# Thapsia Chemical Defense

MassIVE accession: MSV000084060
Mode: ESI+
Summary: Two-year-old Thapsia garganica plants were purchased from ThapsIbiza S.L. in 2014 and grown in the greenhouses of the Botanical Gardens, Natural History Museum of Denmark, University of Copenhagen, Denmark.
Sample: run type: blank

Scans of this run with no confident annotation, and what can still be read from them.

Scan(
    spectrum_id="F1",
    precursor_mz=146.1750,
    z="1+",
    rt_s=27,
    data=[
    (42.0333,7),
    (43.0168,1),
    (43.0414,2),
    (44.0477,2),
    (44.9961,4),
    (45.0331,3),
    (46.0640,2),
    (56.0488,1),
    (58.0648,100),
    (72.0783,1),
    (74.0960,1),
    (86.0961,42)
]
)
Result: Unknown.

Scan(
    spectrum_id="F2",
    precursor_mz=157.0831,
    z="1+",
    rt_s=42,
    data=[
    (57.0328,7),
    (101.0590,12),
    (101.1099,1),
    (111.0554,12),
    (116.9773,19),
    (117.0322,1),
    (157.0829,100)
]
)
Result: By mass alone: 111.0554 C5H7N2O+.

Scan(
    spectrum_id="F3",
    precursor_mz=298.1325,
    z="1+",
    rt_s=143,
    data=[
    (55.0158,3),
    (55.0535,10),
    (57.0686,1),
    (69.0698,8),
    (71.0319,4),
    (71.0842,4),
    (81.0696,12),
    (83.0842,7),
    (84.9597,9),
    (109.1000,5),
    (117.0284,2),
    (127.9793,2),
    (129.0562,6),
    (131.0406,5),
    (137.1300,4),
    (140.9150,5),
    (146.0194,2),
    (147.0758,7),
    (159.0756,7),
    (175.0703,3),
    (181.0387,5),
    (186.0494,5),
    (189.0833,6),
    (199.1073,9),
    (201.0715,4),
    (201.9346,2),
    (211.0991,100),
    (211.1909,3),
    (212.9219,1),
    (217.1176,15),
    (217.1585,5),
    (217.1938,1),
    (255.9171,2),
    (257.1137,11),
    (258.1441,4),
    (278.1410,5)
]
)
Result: By mass alone: 83.0842 C6H11+, 81.0696 C6H9+, 69.0698 C5H9+, 55.0535 C4H7+.
